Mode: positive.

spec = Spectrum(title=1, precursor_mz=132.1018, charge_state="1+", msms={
    86.0963: (100, "C5H12N+"),
    132.1018: (8, "C6H14NO2+ (precursor)")
})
The ion is C6H14NO2+. Likely class: Carboxylic acids and derivatives. May be an in-source fragment. (p = 1.00). tR 1.3 min. Energy setting: 30.

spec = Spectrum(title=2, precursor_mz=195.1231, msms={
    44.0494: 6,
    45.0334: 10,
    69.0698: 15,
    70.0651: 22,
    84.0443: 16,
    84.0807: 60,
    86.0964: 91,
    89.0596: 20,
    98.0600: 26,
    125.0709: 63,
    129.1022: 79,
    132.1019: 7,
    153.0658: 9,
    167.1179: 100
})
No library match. Formula: undetermined. Small ions: 167.1179 C9H15N2O+, 132.1019 C6H14NO2+, 129.1022 C6H13N2O+, 125.0709 C6H9N2O+, 98.0600 C5H8NO+, 89.0596 C4H9O2+, 86.0964 C5H12N+, 84.0807 C5H10N+, 84.0443 C4H6NO+, 70.0651 C4H8N+, 45.0334 C2H5O+, 44.0494 C2H6N+. Commonly read as 89.0596 (polyethylene glycol unit), 86.0964 (leucine or isoleucine immonium), 84.0807 (lysine or pipecolate immonium), though other structures fit. tR 1.4 min. Energy setting: 30.

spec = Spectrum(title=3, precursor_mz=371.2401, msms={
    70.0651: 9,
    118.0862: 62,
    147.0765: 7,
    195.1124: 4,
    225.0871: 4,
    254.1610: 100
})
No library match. Ranked ion formulas (unconfirmed): C16H31N6O4+, score 0.54. Top candidate: [M+H]+ of C16H30N6O4. Assuming C16H31N6O4+: assigned ions: 254.1610 C11H20N5O2+, 225.0871 C10H13N2O4+, 195.1124 C10H15N2O2+, 147.0765 C5H11N2O3+, 118.0862 C5H12NO2+, 70.0651 C4H8N+. tR 1.4 min. Energy setting: 30.

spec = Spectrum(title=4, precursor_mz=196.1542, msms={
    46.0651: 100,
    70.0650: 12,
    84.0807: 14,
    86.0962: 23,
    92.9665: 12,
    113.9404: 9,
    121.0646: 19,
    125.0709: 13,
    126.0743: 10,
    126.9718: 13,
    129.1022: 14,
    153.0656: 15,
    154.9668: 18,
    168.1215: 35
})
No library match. Formula: undetermined. Small ions: 46.0651 C2H8N+. tR 1.3 min. Energy setting: 30.

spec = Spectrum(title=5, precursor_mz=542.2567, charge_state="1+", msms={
    70.0651: (18, "C4H8N+"),
    86.0599: (10, "C4H8NO+"),
    155.0814: (6, "C7H11N2O2+"),
    171.0763: (17, "C7H11N2O3+"),
    187.0718: 4,
    187.1075: (100, "C8H15N2O3+"),
    244.1292: (23, "C10H18N3O4+"),
    268.1295: 5,
    357.1770: (73, "C15H25N4O6+"),
    373.1718: (9, "C15H25N4O7+"),
    415.1826: (6, "C17H27N4O8+")
})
Best ion formula, uncertain: C22H36N7O9+. This spectrum alone may not be enough to confirm it. (p = 0.83). tR 1.3 min. Energy setting: 30.

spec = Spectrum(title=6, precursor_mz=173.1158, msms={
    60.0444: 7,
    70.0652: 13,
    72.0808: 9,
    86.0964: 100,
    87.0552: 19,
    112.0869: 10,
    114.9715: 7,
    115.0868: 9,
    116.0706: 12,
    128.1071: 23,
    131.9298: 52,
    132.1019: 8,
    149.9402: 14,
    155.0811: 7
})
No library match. Formula: undetermined. Small ions: 132.1019 C6H14NO2+, 128.1071 C7H14NO+, 116.0706 C5H10NO2+, 115.0868 C5H11N2O+, 112.0869 C5H10N3+. The spectrum may be mixed. tR 1.4 min. Energy setting: 30.

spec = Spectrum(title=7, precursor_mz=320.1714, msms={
    70.0651: (14, "C4H8N+"),
    84.0807: (6, "C5H10N+"),
    85.0285: (4, "C4H5O2+"),
    86.0600: (14, "C4H8NO+"),
    143.0817: (4, "C6H11N2O2+"),
    233.1293: (6, "C13H17N2O2+"),
    244.1646: 6,
    260.1393: (5, "C14H18N3O2+"),
    261.1231: (90, "C14H17N2O3+"),
    303.1453: (17, "C15H19N4O3+"),
    320.1716: (100, "C15H22N5O3+ (precursor)")
})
[M+H]+ of C15H21N5O3; probably N=C(N)NCCCC1NC(=O)C(Cc2ccc(O)cc2)NC1=O or a near isomer. (p = 0.73). tR 1.4 min. Energy setting: 30.
Structure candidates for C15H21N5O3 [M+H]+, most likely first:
N=C(N)NCCCC1NC(=O)C(Cc2ccc(O)cc2)NC1=O (0.73)
something else (0.27)

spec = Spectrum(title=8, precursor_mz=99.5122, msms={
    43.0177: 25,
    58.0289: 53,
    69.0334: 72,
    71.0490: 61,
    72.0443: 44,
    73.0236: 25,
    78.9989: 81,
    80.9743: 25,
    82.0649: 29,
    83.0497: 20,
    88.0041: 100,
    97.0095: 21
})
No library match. Formula: undetermined. The spectrum may be mixed. tR 1.4 min. Energy setting: 30.

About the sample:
Organism: Lacticaseibacillus casei
Mass spectrometer: Thermo Orbitrap Exploris 120
Dose: 1.5 mM
Material: bacterial cells
Medium: MRS
Time: 2 hours
Treatment: hydrogen peroxide oxidative stress
Genotype: evolved strain
Method: positive ion mode, reversed phase
Data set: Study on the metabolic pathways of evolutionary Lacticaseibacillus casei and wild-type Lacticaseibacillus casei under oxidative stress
